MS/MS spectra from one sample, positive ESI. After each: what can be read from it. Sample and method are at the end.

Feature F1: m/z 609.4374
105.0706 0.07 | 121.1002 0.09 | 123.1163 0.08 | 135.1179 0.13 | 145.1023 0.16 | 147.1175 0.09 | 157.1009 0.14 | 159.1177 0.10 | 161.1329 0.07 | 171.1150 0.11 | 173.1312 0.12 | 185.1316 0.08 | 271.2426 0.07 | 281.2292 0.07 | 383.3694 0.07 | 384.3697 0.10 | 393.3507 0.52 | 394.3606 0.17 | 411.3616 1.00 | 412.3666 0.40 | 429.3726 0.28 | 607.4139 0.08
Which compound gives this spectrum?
Tentative composition C35H61O8+. A better scan would help confirm this. RT 7.0 min.

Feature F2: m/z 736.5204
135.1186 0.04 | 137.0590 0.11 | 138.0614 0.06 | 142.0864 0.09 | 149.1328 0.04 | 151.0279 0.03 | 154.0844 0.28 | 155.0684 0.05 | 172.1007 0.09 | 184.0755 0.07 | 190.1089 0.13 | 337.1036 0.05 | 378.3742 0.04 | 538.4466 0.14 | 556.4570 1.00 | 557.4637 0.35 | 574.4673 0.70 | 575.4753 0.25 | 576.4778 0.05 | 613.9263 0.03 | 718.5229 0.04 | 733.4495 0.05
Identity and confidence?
Neutral losses: C6H10O5 to 574.4673, C6H12O6 to 556.4570. Low-mass fragments fit 142.0864 C7H12NO2+. No formula scored well. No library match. RT 7.0 min.

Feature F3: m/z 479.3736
81.0690 0.05 C6H9+ | 95.0847 0.10 C7H11+ | 109.1009 0.05 C8H13+ | 119.0846 0.08 C9H11+ | 121.0997 0.07 | 131.0869 0.07 | 133.1022 0.05 | 143.0845 0.08 C11H11+ | 145.1032 0.06 | 147.0809 0.05 C10H11O+ | 159.1182 0.07 | 161.1312 0.06 | 189.0918 0.10 C12H13O2+ | 301.2886 0.11 C22H37+ loss of C7H14O5 | 343.2992 0.07 C24H39O+ loss of C5H12O4 | 401.3436 0.12 | 402.3471 0.06 | 425.3437 0.33 | 443.3518 1.00 C29H47O3+ loss of 2 H2O | 444.3584 0.30 C29H48O3+• | 445.3592 0.08 | 461.3654 0.27
Best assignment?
Ion formula C29H51O5+; adduct and structure open. A better scan would help confirm this. RT 6.9 min.

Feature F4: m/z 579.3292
134.9833 0.24 C3H4O4P+ | 145.0041 0.39 C5H6O3P+ | 152.9937 0.35 C3H6O5P+ | 162.9787 0.28 C4H4O5P+ | 170.9822 0.22 | 180.9898 0.56 C4H6O6P+ | 188.9948 0.23 C6H6O5P+ | 191.0084 0.09 | 216.9896 0.43 C7H6O6P+ | 235.0008 0.48 C7H8O7P+ | 237.0530 0.27 C8H14O6P+ | 244.9862 0.24 | 262.9956 1.00 C8H8O8P+ | 264.0009 0.20 | 281.0053 0.10 C8H10O9P+ | 293.1151 0.21 C12H22O6P+ | 319.0577 0.38 | 375.1193 0.25 | 393.1313 0.26 C16H26O9P+ loss of C12H26O | 449.1919 0.60 C20H34O9P+ loss of C8H18O | 450.1995 0.11 C20H35O9P+• | 523.2610 0.12
Annotation?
Tentative composition C28H52O10P+. RT 7.0 min.

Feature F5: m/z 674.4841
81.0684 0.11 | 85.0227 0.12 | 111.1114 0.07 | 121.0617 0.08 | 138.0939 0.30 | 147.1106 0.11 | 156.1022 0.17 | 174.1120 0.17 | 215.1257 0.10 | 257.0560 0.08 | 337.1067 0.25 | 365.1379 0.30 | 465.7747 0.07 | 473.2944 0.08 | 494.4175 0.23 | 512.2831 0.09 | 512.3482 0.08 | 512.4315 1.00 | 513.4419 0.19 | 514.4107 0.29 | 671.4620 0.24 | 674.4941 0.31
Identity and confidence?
A weak lead: HexCer 30:2;O4, C36H67NO10, [M+H]+. RT 6.9 min.

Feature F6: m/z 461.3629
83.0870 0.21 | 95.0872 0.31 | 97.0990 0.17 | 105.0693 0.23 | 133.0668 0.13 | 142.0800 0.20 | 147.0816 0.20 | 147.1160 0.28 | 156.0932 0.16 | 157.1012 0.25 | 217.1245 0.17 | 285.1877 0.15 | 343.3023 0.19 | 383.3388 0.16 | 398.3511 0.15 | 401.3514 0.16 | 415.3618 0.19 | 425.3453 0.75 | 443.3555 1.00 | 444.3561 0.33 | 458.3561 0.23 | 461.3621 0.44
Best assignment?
Tentative composition C29H49O4+. RT 6.9 min.

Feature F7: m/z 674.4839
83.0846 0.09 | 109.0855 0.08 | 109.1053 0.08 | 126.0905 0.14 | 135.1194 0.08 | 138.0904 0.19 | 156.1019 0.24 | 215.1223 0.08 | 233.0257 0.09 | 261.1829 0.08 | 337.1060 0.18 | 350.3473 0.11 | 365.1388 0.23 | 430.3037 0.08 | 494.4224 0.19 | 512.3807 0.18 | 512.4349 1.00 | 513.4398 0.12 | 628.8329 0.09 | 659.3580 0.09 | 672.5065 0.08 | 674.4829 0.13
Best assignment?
Tentative composition C36H68NO10+. RT 6.9 min.

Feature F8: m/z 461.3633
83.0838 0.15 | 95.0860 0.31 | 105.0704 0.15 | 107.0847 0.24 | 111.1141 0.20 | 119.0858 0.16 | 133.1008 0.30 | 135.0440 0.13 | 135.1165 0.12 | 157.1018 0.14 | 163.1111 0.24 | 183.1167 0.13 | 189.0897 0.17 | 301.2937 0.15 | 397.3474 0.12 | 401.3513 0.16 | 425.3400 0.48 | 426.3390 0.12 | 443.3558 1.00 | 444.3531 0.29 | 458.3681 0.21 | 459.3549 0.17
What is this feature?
Tentative composition C29H49O4+. RT 6.9 min.

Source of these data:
Organism: Homo sapiens
Acquired on: maXis
Study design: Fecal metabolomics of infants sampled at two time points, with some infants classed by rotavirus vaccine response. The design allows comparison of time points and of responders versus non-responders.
This injection: recent antibiotic use: <1 month; extract: ethanol extraction; material: stool
Title: CMI - UVA Fecal Metabolomics 10.11.2018
Tags: CMI, GNPS, Fecal, Metabolomics
